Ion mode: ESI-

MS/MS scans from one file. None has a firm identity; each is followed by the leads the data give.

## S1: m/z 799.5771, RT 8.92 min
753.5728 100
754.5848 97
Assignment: The ion is C44H80NO11-. The selected precursor is its M+1 isotope peak.

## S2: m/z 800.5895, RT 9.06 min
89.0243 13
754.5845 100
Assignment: The ion is C44H82NO11-. Class: Sphingolipids.
Peak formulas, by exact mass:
m/z 89.0243 C3H5O3-
m/z 754.5845 C43H80NO9-

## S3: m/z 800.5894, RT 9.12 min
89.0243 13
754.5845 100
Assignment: The ion is C44H82NO11-. Class: Sphingolipids.
Peak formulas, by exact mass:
m/z 89.0243 C3H5O3-
m/z 754.5845 C43H80NO9-

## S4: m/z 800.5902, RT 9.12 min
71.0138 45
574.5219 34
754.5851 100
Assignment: Best ion formula, uncertain: C44H82NO11-. Class: Sphingolipids.
Peak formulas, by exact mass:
m/z 71.0138 C3H3O2-
m/z 574.5219 C37H68NO3-
m/z 754.5851 C43H80NO9-

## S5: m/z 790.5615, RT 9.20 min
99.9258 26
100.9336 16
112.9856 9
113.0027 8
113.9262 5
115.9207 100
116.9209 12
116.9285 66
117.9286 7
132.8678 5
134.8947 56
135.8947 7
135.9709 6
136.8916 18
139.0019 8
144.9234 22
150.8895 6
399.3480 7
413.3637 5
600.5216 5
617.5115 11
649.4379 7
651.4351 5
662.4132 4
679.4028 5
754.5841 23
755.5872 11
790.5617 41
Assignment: Best ion formula, uncertain: C43H81ClNO9-. A better scan would help confirm this. Much of the strong signal is not assigned to this ion.

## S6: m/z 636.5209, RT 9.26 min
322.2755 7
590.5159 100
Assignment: The ion is C38H70NO6-. Class: Sphingolipids.
Peak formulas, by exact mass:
m/z 322.2755 C20H36NO2-
m/z 590.5159 C37H68NO4-

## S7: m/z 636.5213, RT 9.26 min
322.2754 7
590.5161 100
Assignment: The ion is C38H70NO6-. Class: Sphingolipids.
Peak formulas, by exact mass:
m/z 322.2754 C20H36NO2-
m/z 590.5161 C37H68NO4-

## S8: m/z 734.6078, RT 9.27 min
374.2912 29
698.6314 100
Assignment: Probably Cer 42:0;O5, C42H85NO6, as [M+Cl]-.
Peak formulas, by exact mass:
m/z 374.2912 C20H40NO5-
m/z 698.6314 C42H84NO6-

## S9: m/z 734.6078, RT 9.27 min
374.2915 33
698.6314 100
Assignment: Probably Cer 42:0;O5, C42H85NO6, as [M+Cl]-.
Peak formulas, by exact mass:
m/z 374.2915 C20H40NO5-
m/z 698.6314 C42H84NO6-

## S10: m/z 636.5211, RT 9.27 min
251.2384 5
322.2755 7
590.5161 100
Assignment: The ion is C38H70NO6-. Class: Sphingolipids.
Peak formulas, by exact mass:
m/z 251.2384 C17H31O-
m/z 322.2755 C20H36NO2-
m/z 590.5161 C37H68NO4-

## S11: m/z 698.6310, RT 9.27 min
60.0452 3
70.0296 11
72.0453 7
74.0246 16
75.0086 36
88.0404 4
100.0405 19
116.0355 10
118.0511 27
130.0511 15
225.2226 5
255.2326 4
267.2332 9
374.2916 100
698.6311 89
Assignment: Best ion formula, uncertain: C42H84NO6-. Class: Sphingolipids.
Peak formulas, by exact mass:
m/z 70.0296 C3H4NO-
m/z 72.0453 C3H6NO-
m/z 74.0246 C2H4NO2-
m/z 75.0086 C2H3O3-
m/z 88.0404 C3H6NO2-
m/z 100.0405 C4H6NO2-
m/z 116.0355 C4H6NO3-
m/z 118.0511 C4H8NO3-
m/z 130.0511 C5H8NO3-
m/z 225.2226 C15H29O-
m/z 255.2326 C16H31O2-
m/z 267.2332 C17H31O2-
m/z 374.2916 C20H40NO5-
m/z 698.6311 precursor

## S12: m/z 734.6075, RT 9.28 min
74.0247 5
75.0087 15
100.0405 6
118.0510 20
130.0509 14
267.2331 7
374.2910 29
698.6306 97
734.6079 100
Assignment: Probably Cer 42:0;O5, C42H85NO6, as [M+Cl]-.
Peak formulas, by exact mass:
m/z 74.0247 C2H4NO2-
m/z 75.0087 C2H3O3-
m/z 100.0405 C4H6NO2-
m/z 118.0510 C4H8NO3-
m/z 130.0509 C5H8NO3-
m/z 267.2331 C17H31O2-
m/z 374.2910 C20H40NO5-
m/z 698.6306 C42H84NO6-
m/z 734.6079 precursor

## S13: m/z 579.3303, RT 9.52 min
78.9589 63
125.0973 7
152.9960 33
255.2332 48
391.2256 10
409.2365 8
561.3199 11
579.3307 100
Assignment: Probably PA 25:1;O2, C28H53O10P, as [M-H]-.
Peak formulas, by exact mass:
m/z 78.9589 O3P-
m/z 125.0973 C8H13O-
m/z 152.9960 C3H6O5P-
m/z 255.2332 C16H31O2-
m/z 391.2256 C19H36O6P-
m/z 409.2365 C19H38O7P-
m/z 561.3199 C28H50O9P-
m/z 579.3307 precursor

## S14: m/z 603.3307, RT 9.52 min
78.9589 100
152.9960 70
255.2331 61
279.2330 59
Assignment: Best ion formula, uncertain: C30H52O10P-.
Peak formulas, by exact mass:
m/z 78.9589 O3P-
m/z 152.9960 C3H6O5P-
m/z 255.2331 C16H31O2-
m/z 279.2330 C18H31O2-

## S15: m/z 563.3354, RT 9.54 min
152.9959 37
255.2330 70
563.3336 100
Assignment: Best ion formula, uncertain: C28H52O9P-. Class: Glycerophospholipids.
Peak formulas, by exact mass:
m/z 152.9959 C3H6O5P-
m/z 255.2330 C16H31O2-
m/z 563.3336 precursor

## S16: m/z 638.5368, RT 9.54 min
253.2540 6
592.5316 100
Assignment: The ion is C38H72NO6-.
Peak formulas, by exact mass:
m/z 253.2540 C17H33O-
m/z 592.5316 C37H70NO4-

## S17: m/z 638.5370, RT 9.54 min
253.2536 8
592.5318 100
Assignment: The ion is C38H72NO6-.
Peak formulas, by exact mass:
m/z 253.2536 C17H33O-
m/z 592.5318 C37H70NO4-

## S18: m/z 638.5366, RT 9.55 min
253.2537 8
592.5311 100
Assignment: The ion is C38H72NO6-.
Peak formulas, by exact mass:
m/z 253.2537 C17H33O-
m/z 592.5311 C37H70NO4-

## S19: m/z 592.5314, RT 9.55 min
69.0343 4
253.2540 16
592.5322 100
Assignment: Tentatively the lipid Cer 37:2;O3 (C37H71NO4, [M-H]-).
Peak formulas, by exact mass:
m/z 69.0343 C4H5O-
m/z 253.2540 C17H33O-
m/z 592.5322 precursor
